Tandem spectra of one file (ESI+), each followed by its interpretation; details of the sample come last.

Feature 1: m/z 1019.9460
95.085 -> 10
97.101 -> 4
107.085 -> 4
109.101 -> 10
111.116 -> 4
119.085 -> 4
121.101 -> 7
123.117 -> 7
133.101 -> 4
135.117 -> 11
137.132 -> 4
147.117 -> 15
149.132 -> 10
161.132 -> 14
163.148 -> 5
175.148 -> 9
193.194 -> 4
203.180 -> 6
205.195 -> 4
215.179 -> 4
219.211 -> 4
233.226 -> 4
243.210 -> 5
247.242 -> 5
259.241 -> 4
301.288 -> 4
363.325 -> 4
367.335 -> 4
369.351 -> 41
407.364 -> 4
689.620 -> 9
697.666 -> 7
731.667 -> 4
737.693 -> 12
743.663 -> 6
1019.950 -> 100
Best ion formula, uncertain: C72H123O2+. A better scan would help confirm this. Estimated probability 0.72. Elutes at 28.7 min.
Peaks: 95.085: C7H11+ | 97.101: C7H13+ | 107.085: C8H11+ | 109.101: C8H13+ | 111.116: C8H15+ | 119.085: C9H11+ | 121.101: C9H13+ | 123.117: C9H15+ | 133.101: C10H13+ | 135.117: C10H15+ | 137.132: C10H17+ | 147.117: C11H15+ | 149.132: C11H17+ | 161.132: C12H17+ | 163.148: C12H19+ | 175.148: C13H19+ | 193.194: C14H25+ | 203.180: C15H23+ | 205.195: C15H25+ | 215.179: C16H23+ | 219.211: C16H27+ | 233.226: C17H29+ | 243.210: C18H27+ | 247.242: C18H31+ | 259.241: C19H31+ | 301.288: C22H37+ | 363.325: C24H43O2+ | 367.335: C27H43+ | 369.351: C27H45+ | 689.620: C48H81O2+ | 697.666: C51H85+ | 731.667: C51H87O2+ | 737.693: C54H89+ | 1019.950: C72H123O2+ (precursor)
Candidates for C72H122O2 [M+H]+, with the chance of each: CC(C)CCCC(C)C1CCC2C3CC=C4CC(CCCCCCCCC=CCCCCCCCC(=O)OC5CCC6(C)C(=CCC7C6CCC6(C)C(C(C)CCCC(C)C)CCC76)C5)CCC4(C)C3CCC12C, p=25% | something else, p=75%

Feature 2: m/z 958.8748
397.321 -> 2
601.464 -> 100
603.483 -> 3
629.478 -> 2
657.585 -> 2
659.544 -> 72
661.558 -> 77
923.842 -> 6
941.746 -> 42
Best ion formula, uncertain: C61H116NO6+. Elutes at 28.8 min.

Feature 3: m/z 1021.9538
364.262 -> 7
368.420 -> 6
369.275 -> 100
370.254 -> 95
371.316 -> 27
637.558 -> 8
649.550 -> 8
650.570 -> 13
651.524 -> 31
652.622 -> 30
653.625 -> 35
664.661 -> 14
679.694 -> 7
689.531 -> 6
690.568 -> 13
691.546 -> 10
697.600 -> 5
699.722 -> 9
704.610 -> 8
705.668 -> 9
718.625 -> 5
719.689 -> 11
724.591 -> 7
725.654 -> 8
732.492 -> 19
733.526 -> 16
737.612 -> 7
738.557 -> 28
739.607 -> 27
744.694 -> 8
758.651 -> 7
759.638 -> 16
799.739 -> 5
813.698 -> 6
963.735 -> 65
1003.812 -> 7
Best ion formula, uncertain: C72H123O2+. What was isolated is the M+2 isotope of that ion. Elutes at 28.8 min.

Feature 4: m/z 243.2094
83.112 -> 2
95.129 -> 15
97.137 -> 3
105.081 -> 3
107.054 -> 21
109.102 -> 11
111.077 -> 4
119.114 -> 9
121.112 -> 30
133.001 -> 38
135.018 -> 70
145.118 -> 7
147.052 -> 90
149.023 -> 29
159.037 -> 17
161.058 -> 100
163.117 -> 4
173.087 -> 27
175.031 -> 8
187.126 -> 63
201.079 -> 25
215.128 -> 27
The ion is C18H27+. A better scan would help confirm this. Some main peaks are unassigned, so the spectrum may be mixed. Elutes at 28.8 min.

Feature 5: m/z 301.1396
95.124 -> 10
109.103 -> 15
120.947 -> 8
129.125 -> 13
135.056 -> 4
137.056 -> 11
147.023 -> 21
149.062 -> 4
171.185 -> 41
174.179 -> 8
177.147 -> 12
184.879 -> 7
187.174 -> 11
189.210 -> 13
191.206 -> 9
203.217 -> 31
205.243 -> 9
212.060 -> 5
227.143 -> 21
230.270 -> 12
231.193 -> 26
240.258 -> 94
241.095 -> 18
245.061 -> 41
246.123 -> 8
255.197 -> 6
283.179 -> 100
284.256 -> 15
The ion is C16H22NaO4+. A better scan would help confirm this. Elutes at 28.9 min.

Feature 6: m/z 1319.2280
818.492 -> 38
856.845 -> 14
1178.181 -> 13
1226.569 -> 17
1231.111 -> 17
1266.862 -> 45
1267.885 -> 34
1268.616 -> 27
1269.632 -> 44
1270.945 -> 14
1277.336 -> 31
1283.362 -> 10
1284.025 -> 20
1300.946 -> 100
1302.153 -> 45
The ion is C90H160NO4+. Another ion of the same compound would help confirm this. Some main peaks are unassigned, so the spectrum may be mixed. Elutes at 28.7 min.

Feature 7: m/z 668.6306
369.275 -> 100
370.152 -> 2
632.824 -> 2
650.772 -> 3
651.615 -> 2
Best ion formula, uncertain: C45H82NO2+. A better scan would help confirm this. Some main peaks are unassigned, so the spectrum may be mixed. Elutes at 28.6 min.

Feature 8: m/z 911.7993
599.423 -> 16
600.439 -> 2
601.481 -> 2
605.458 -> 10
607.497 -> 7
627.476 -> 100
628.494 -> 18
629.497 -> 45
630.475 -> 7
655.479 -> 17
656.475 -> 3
The ion is C57H108NaO6+. A better scan would help confirm this. Some main peaks are unassigned, so the spectrum may be mixed. Elutes at 28.8 min.

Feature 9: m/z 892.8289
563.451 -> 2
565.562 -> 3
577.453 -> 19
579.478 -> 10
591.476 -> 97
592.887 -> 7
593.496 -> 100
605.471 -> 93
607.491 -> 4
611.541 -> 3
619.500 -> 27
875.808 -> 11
Best ion formula, uncertain: C56H110NO6+. A better scan would help confirm this. Some main peaks are unassigned, so the spectrum may be mixed. Elutes at 28.6 min.

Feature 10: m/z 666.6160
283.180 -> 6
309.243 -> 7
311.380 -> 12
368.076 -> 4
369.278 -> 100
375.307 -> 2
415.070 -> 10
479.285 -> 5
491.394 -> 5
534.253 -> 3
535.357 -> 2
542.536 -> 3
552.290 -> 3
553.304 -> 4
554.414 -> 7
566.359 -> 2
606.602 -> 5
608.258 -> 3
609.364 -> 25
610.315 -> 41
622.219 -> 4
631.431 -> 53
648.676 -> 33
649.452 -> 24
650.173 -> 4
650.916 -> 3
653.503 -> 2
Best ion formula, uncertain: C45H80NO2+. A better scan would help confirm this. Some main peaks are unassigned, so the spectrum may be mixed. Elutes at 29.0 min.

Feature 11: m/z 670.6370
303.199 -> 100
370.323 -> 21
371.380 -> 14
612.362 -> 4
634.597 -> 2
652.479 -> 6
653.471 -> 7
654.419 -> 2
Best ion formula, uncertain: C45H82NO2+. What was isolated is the M+2 isotope of that ion. Elutes at 28.7 min.

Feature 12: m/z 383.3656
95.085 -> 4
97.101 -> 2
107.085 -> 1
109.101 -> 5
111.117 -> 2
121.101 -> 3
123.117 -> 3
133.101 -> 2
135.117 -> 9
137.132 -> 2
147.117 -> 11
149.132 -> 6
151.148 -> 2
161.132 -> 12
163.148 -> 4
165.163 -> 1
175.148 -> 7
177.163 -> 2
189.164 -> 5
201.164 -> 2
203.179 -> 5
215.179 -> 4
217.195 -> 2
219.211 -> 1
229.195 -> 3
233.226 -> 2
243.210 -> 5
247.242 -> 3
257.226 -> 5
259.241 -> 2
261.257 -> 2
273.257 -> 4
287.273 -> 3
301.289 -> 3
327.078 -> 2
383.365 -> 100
The ion is C28H47+. Estimated probability 1.00. Elutes at 28.9 min.
Peaks: 95.085: C7H11+ | 97.101: C7H13+ | 107.085: C8H11+ | 109.101: C8H13+ | 111.117: C8H15+ | 121.101: C9H13+ | 123.117: C9H15+ | 133.101: C10H13+ | 135.117: C10H15+ | 137.132: C10H17+ | 147.117: C11H15+ | 149.132: C11H17+ | 151.148: C11H19+ | 161.132: C12H17+ | 163.148: C12H19+ | 165.163: C12H21+ | 175.148: C13H19+ | 177.163: C13H21+ | 189.164: C14H21+ | 201.164: C15H21+ | 203.179: C15H23+ | 215.179: C16H23+ | 217.195: C16H25+ | 219.211: C16H27+ | 229.195: C17H25+ | 233.226: C17H29+ | 243.210: C18H27+ | 247.242: C18H31+ | 257.226: C19H29+ | 259.241: C19H31+ | 261.257: C19H33+ | 273.257: C20H33+ | 287.273: C21H35+ | 301.289: C22H37+ | 383.365: C28H47+ (precursor)
Candidates, with the chance of each: Campesterol, CC(C)C(C)CCC(C)C1CCC2C3CC=C4CC(O)CCC4(C)C3CCC12C as [M+H-H2O]+, p=30% | 6alpha-hydroxycampestanol, CC(C)C(C)CCC(C)C1CCC2C3CC(O)C4CC(O)CCC4(C)C3CCC12C as [M+H-2H2O]+, p=4% | something else, p=66%

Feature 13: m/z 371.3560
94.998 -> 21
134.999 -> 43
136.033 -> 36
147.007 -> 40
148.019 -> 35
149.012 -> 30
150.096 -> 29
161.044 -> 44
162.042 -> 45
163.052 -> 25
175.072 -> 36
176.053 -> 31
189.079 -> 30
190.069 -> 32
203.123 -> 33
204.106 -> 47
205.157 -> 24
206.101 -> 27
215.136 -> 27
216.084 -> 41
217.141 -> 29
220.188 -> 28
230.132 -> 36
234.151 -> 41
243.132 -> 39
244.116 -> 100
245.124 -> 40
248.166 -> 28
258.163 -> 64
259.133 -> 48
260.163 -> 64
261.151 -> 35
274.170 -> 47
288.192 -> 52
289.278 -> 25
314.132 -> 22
Best ion formula, uncertain: C27H45+. What was isolated is the M+2 isotope of that ion. Elutes at 28.7 min.

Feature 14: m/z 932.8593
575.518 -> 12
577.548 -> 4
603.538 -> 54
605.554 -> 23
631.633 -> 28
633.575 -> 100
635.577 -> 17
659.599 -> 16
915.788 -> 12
The ion is C59H114NO6+. Elutes at 28.7 min.

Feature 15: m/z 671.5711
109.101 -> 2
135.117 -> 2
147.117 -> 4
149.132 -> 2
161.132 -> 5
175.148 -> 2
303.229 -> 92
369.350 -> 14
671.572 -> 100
A weak lead: CE 18:2, C45H76O2, [M+Na]+. Estimated probability 0.58. Elutes at 28.9 min.
Peaks: 147.117: C11H15+ | 161.132: C12H17+ | 303.229: C18H32NaO2+ | 369.350: C27H45+ | 671.572: C45H76NaO2+ (precursor)

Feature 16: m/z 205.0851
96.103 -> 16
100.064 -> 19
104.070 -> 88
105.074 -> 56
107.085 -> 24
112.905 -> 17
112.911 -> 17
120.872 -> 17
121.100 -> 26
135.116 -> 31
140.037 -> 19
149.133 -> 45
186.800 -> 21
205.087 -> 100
By mass alone: 107.085 C8H11+. Elutes at 29.0 min.

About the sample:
Organism: Homo sapiens
Acquired on: LTQ Velos ETD
This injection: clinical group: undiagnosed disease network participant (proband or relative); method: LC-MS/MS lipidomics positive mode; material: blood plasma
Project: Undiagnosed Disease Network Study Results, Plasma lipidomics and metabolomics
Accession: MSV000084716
